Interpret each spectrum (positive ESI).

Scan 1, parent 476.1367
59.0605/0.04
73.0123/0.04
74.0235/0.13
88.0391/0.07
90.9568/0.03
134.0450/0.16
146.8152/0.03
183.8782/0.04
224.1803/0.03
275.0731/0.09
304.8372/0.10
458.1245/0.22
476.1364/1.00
By mass alone: 88.0391 C3H6NO2+, 74.0235 C2H4NO2+, 59.0605 C2H7N2+. Formula candidates: C26H23ClN3O4+ (61% of fragment height). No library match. RT = 995 s

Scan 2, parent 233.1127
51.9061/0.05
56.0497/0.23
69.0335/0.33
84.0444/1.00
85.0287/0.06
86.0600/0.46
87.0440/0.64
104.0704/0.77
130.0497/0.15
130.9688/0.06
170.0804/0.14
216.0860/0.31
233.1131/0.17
[M+H]+ of C9H16N2O5; best candidate, uncertain: gamma-Glutamyl-GABA, NC(CCC(=O)NCCCC(=O)O)C(=O)O. Likely class: Carboxylic acids and derivatives. (p = 0.65). RT = 1014 s.
Structure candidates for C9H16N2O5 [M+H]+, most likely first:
gamma-Glutamyl-GABA, NC(CCC(=O)NCCCC(=O)O)C(=O)O (0.65)
other (0.35)
Fragment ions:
233.1131 C9H17N2O5+ precursor
216.0860 C9H14NO5+
170.0804 C8H12NO3+
130.0497 C5H8NO3+
104.0704 C4H10NO2+
87.0440 C4H7O2+
86.0600 C4H8NO+
85.0287 C4H5O2+
84.0444 C4H6NO+
69.0335 C4H5O+
56.0497 C3H6N+

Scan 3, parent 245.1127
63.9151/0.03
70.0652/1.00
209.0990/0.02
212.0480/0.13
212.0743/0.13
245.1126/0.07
Likely formula C10H16N2O5 ([M+H]+, ion C10H17N2O5+). Likely class: Carboxylic acids and derivatives. (p = 0.72). RT = 1015 s.
Structure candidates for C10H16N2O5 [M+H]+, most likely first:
Prolylglutamic acid, O=C(O)CCC(NC(=O)C1CCCN1)C(=O)O (0.33)
other (0.67)
Fragment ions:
245.1126 C10H17N2O5+ precursor
70.0652 C4H8N+

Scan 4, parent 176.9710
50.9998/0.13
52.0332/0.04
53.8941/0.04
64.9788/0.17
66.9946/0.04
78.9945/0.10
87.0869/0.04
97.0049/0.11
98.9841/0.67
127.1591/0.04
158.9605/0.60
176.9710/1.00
Composition CH7O6P2+; not identified further. Likely class: Organic phosphonic acids and derivatives. (p = 0.99). RT = 1023 s.
Fragment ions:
176.9710 CH7O6P2+ precursor
158.9605 CH5O5P2+
97.0049 CH6O3P+

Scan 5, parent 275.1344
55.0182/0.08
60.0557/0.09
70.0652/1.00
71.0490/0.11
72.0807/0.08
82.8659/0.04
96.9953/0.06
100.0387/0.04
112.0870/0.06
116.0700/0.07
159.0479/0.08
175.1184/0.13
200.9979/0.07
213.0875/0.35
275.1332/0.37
By mass alone: 116.0700 C5H10NO2+, 112.0870 C5H10N3+, 72.0807 C4H10N+, 71.0490 C4H7O+, 70.0652 C4H8N+, 55.0182 C3H3O+. No formula scored well. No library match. RT = 1028 s

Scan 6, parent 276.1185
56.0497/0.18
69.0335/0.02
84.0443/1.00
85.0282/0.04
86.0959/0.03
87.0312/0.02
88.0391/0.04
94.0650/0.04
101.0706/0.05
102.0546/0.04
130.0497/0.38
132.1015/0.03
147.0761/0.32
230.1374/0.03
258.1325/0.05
[M+H]+ of C10H17N3O6, probably gamma-Glutamylglutamine, NC(=O)CCC(NC(=O)CCC(N)C(=O)O)C(=O)O. Likely class: Carboxylic acids and derivatives. (p = 0.70). RT = 1030 s.
Structure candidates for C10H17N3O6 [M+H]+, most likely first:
gamma-Glutamylglutamine, NC(=O)CCC(NC(=O)CCC(N)C(=O)O)C(=O)O (0.70)
Gln-Glu, NC(=O)CCC(N)C(=O)NC(CCC(=O)O)C(=O)O (0.04)
other (0.26)
Fragment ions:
147.0761 C5H11N2O3+
130.0497 C5H8NO3+
101.0706 C4H9N2O+
88.0391 C3H6NO2+
84.0443 C4H6NO+
56.0497 C3H6N+

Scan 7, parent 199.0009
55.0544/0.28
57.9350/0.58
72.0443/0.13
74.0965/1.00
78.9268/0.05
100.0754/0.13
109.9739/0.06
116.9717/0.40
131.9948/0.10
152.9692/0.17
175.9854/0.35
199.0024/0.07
Reads as nickel adduct ion (NiC6H9N2O2+). (p = 0.73). RT = 1034 s

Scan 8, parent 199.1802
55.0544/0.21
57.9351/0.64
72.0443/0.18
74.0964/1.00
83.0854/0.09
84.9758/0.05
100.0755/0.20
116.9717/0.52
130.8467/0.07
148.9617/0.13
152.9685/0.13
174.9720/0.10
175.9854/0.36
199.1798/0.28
Best ion formula, uncertain: C11H23N2O+. The call may need more than this one scan. RT = 1040 s

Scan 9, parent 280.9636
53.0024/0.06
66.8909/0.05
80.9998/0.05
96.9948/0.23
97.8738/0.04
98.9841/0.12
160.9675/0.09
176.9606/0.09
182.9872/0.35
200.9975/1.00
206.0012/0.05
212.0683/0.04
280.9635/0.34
Neutral losses: HPO3 to 200.9975, H3PO4 to 182.9872. No formula scored well. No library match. RT = 1046 s

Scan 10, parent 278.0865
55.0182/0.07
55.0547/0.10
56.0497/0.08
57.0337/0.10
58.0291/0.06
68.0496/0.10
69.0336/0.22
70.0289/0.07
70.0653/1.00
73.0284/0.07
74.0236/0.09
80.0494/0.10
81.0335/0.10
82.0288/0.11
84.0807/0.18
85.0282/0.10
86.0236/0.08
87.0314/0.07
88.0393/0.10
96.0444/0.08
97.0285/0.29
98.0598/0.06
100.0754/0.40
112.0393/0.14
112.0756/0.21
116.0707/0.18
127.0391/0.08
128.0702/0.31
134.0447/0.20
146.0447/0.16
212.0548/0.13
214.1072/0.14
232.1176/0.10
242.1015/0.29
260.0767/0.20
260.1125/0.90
Best ion formula, uncertain: C10H16NO8+. (p = 0.89). RT = 1047 s.
Fragment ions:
260.0767 C10H14NO7+
212.0548 C9H10NO5+
146.0447 C5H8NO4+
134.0447 C4H8NO4+
128.0702 C6H10NO2+
127.0391 C6H7O3+
116.0707 C5H10NO2+
112.0756 C6H10NO+
112.0393 C5H6NO2+
100.0754 C5H10NO+
98.0598 C5H8NO+
97.0285 C5H5O2+
96.0444 C5H6NO+
88.0393 C3H6NO2+
86.0236 C3H4NO2+
85.0282 C4H5O2+
84.0807 C5H10N+
82.0288 C4H4NO+
81.0335 C5H5O+
80.0494 C5H6N+
74.0236 C2H4NO2+
73.0284 C3H5O2+
70.0653 C4H8N+
70.0289 C3H4NO+
69.0336 C4H5O+
68.0496 C4H6N+
58.0291 C2H4NO+
57.0337 C3H5O+
56.0497 C3H6N+
55.0547 C4H7+
55.0182 C3H3O+

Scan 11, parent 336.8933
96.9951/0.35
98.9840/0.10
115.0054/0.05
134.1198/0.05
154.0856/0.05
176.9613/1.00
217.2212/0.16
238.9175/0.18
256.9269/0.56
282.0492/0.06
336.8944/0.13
Likely inorganic or metal-containing ion. (p = 0.80). RT = 1048 s

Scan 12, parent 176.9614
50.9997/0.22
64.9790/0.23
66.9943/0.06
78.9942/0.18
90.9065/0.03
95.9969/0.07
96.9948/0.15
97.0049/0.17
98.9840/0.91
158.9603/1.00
Neutral losses: SO3 to 97.0049, HPO3 to 96.9948. No formula scored well. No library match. RT = 1048 s

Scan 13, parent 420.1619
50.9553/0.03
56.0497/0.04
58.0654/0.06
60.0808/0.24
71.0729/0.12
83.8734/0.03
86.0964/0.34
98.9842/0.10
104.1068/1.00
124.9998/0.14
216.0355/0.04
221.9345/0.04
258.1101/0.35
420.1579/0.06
Neutral losses: C6H10O5 to 258.1101. By mass alone: 104.1068 C5H14NO+, 86.0964 C5H12N+, 60.0808 C3H10N+, 58.0654 C3H8N+. Formula candidates: C19H27NNaO8+ (85% of fragment height); C14H31NO11P+ (89% of fragment height). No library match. RT = 1055 s

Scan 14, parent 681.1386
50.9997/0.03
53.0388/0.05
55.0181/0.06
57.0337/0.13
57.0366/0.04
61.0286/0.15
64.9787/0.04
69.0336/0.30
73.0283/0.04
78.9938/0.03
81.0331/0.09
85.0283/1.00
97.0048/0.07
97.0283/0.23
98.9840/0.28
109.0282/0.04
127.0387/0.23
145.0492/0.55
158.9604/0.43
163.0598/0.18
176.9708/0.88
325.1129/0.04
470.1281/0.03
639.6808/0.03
By mass alone: 163.0598 C6H11O5+, 145.0492 C6H9O4+, 127.0387 C6H7O3+, 97.0283 C5H5O2+, 85.0283 C4H5O2+, 81.0331 C5H5O+, 69.0336 C4H5O+, 61.0286 C2H5O2+, 57.0337 C3H5O+, 55.0181 C3H3O+, 53.0388 C4H5+. Formula candidates: C24H35NaO19P+ (98% of fragment height); C19H39O22P2+ (98% of fragment height). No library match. RT = 1064 s

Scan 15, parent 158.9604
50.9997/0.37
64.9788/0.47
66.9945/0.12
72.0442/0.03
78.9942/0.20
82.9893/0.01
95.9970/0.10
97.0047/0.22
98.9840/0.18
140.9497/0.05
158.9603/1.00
Best ion formula, uncertain: CH5O5P2+. Possibly formed in the source. (p = 0.64). RT = 1064 s.
Fragment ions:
158.9603 CH5O5P2+ precursor
140.9497 CH3O4P2+

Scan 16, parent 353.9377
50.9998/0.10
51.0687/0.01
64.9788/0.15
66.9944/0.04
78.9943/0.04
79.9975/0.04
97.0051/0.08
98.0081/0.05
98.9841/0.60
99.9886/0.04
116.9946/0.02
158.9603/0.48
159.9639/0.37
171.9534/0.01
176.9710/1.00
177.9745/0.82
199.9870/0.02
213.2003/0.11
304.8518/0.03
Likely inorganic or metal-containing ion. (p = 0.80). RT = 1066 s

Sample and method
Mass spectrometer: Q Exactive
Method: positive mode, MS2
Run type: pooled QC
Dataset: "BeerOmics" Cold Spring Harbor metabolomics course
